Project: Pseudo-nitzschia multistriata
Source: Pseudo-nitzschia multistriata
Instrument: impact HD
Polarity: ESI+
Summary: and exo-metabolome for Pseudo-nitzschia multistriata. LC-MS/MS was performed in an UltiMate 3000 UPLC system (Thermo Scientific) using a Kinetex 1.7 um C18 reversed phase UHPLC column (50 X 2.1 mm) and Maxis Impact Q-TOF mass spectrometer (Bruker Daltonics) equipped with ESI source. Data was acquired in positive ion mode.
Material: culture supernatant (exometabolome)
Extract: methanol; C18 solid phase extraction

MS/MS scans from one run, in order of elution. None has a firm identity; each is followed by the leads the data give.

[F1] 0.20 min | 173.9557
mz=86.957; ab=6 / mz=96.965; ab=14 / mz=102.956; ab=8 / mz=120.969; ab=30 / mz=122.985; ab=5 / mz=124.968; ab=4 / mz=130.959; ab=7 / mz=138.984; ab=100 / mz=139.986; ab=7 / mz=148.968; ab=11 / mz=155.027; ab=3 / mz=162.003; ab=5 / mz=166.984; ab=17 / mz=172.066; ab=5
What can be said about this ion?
Likely inorganic or metal-containing ion. Confidence 0.80.

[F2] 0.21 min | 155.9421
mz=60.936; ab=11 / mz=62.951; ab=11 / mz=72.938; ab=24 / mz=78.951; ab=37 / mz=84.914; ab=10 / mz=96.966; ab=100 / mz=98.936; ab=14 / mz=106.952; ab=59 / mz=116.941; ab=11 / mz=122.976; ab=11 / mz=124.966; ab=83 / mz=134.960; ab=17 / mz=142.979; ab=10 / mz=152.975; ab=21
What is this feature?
Likely inorganic or metal-containing ion. Confidence 0.65.

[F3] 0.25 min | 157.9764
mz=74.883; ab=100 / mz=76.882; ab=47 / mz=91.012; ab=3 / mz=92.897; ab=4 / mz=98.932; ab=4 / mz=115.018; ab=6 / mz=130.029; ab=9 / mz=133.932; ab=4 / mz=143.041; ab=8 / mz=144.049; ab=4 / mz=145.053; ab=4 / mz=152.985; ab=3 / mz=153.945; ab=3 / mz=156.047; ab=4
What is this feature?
Likely inorganic or metal-containing ion. Confidence 0.65.

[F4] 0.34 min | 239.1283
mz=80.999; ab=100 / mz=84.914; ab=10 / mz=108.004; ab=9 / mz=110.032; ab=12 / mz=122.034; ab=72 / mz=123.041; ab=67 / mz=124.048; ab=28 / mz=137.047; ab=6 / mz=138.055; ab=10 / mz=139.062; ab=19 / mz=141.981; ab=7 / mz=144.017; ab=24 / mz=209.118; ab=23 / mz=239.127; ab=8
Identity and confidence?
Precursor loses CH2O to 209.118.

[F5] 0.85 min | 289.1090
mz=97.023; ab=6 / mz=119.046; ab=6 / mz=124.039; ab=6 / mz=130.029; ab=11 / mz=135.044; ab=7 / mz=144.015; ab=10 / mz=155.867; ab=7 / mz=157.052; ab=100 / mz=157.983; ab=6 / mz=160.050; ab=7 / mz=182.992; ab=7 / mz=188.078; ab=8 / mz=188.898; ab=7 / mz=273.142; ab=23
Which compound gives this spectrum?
Ranked ion formulas (unconfirmed): C17H13N4O+ 0.09.

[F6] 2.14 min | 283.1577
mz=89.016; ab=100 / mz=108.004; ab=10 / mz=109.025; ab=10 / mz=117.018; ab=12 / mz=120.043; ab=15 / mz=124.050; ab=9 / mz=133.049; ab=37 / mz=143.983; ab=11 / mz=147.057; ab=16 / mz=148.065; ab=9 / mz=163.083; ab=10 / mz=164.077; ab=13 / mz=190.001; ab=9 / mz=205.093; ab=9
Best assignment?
Low-mass fragments fit 124.050 C5H6N3O+.

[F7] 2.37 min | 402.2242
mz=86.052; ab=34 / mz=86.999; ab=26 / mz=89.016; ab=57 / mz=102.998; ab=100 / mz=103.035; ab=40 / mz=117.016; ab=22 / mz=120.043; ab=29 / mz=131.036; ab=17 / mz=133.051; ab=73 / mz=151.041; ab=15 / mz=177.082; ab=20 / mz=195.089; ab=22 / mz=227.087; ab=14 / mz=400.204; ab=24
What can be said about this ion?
Unassigned.

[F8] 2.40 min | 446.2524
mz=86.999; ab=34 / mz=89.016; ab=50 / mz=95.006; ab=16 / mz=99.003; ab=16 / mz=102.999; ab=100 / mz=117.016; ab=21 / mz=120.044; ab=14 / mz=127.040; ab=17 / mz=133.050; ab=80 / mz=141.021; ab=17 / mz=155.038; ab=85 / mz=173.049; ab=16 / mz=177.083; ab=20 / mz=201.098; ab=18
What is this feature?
Unassigned.

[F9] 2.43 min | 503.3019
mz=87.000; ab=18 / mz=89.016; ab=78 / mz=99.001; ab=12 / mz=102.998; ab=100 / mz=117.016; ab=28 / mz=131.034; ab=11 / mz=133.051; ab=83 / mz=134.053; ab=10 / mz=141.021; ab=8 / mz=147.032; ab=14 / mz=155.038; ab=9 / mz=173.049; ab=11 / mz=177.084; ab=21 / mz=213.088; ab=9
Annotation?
Low-mass fragments fit 131.034 C5H7O4+.

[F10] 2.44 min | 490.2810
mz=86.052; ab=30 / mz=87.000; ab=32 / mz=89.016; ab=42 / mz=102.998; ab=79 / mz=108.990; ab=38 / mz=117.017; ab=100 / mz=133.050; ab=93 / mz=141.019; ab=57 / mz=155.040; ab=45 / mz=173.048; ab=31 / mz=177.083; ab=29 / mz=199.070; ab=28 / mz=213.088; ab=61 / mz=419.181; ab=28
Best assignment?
No annotation.

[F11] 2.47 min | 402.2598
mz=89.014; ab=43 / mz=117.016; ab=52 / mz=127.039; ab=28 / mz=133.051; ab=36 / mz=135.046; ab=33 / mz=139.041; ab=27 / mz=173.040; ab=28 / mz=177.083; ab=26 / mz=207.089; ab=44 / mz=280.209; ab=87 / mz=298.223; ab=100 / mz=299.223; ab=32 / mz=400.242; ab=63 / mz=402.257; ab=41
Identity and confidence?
Low-mass fragments fit 127.039 C6H7O3+.

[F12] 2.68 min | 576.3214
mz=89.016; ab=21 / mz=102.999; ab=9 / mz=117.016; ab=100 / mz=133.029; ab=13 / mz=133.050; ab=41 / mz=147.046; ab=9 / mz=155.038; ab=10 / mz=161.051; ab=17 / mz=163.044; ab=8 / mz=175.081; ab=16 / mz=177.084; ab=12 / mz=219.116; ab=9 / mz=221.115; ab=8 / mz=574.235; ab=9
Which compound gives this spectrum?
Unknown.

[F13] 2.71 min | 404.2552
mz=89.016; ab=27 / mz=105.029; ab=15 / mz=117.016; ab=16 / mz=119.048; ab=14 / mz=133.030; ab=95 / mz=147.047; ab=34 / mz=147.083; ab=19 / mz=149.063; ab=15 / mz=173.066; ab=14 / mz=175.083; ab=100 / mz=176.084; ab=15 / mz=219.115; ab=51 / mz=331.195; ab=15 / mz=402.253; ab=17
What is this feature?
Unassigned.

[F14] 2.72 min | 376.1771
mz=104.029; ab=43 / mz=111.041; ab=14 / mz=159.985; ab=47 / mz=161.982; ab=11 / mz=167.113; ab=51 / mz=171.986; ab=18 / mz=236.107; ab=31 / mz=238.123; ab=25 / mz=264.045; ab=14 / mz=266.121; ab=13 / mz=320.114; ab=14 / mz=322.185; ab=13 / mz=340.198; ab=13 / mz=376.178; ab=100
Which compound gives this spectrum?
Precursor loses C4H8 to 320.114.

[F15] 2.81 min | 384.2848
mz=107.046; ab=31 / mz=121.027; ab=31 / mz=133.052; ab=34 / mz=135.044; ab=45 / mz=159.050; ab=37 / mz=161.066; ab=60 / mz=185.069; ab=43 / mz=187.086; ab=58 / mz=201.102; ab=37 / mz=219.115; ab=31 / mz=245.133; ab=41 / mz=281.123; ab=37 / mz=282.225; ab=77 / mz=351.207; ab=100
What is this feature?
No annotation.

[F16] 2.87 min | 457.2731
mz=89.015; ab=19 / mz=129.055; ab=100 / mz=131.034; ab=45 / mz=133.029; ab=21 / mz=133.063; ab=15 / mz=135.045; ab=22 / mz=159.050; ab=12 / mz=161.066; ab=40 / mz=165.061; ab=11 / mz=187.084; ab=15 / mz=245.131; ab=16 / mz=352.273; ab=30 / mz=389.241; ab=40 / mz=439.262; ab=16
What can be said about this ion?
Precursor loses H2O to 439.262. Low-mass fragments fit 131.034 C5H7O4+.

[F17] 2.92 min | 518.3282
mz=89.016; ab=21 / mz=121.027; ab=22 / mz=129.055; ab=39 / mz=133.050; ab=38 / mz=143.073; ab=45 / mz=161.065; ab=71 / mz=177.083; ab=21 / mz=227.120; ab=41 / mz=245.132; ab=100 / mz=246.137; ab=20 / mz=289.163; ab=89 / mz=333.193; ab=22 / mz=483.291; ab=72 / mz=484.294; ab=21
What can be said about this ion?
Precursor loses H2O + NH3 to 483.291. Low-mass fragments fit 129.055 C6H9O3+.

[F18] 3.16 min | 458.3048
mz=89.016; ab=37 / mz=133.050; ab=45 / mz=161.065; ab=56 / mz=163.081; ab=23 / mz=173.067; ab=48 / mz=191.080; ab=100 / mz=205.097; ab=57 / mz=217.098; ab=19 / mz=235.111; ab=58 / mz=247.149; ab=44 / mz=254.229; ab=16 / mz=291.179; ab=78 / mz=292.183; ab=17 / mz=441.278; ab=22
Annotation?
Precursor loses NH3 to 441.278.

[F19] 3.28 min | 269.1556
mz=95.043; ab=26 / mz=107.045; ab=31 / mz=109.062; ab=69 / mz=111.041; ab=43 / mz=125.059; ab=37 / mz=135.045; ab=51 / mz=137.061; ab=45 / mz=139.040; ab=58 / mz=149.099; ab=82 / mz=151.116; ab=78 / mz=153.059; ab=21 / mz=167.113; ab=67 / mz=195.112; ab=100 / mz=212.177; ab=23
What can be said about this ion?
No annotation.

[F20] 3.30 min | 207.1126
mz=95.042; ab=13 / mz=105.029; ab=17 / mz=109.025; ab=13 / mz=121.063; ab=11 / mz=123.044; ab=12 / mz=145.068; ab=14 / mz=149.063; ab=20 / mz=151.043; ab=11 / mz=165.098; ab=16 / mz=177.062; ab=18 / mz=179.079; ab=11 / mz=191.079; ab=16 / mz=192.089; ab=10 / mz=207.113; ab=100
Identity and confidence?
Low-mass fragments fit 123.044 C7H7O2+.

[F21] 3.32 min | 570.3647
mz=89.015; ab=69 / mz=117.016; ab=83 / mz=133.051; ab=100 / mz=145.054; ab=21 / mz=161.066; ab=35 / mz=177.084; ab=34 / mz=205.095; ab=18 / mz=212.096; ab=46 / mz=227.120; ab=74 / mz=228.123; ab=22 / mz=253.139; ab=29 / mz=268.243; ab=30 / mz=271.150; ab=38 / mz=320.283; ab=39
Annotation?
Unknown.

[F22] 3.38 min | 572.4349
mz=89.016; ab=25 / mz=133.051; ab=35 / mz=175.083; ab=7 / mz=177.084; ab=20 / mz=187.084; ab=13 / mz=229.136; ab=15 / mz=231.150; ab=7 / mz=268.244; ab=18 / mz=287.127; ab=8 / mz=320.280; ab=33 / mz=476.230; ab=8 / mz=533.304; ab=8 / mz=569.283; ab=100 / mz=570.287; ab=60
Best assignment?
Unknown.

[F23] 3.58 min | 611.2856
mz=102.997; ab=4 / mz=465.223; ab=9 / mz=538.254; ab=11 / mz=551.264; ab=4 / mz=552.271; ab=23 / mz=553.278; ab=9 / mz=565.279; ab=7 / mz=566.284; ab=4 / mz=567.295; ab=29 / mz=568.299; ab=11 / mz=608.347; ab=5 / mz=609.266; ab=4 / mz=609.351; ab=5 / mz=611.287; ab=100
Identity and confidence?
Precursor loses CO2 to 567.295, CH2O2 to 565.279, C2H4O2 to 551.264.

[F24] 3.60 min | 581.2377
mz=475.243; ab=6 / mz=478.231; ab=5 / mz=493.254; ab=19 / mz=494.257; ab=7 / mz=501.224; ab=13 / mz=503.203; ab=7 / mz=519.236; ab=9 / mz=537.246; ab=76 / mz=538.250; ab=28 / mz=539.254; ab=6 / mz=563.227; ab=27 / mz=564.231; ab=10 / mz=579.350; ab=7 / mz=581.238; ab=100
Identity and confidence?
Precursor loses H2O to 563.227, CO2 to 537.246.

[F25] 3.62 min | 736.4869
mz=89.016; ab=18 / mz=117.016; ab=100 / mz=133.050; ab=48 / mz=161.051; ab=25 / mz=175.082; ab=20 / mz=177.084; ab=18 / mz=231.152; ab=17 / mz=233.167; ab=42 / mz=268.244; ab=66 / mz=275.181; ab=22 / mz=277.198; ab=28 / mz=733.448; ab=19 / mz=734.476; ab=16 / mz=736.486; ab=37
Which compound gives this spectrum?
No confident match or formula.

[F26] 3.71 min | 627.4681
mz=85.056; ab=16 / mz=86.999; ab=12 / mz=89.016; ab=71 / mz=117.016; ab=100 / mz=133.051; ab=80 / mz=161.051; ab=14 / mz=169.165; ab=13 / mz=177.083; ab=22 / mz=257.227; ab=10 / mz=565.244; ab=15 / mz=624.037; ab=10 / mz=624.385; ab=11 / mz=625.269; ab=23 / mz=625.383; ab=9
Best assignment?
Unknown.

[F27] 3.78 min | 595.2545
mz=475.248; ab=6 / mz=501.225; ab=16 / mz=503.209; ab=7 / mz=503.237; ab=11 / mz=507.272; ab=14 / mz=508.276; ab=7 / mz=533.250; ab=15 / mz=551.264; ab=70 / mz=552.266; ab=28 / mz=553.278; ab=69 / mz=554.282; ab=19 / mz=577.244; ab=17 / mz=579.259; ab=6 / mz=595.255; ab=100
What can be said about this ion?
Precursor loses H2O to 577.244, CO2 to 551.264.

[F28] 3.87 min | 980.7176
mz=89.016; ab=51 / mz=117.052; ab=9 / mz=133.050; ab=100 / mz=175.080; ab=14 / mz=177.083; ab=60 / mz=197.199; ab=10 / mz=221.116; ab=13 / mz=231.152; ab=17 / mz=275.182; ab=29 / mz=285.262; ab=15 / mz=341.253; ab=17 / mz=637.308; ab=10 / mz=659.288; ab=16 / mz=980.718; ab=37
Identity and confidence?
Unassigned.

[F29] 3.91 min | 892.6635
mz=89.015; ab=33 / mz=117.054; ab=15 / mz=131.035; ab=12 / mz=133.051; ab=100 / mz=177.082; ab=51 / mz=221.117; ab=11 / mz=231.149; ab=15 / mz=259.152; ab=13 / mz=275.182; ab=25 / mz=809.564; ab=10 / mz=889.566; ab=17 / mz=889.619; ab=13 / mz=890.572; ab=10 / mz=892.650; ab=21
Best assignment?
Low-mass fragments fit 117.054 C5H9O3+.
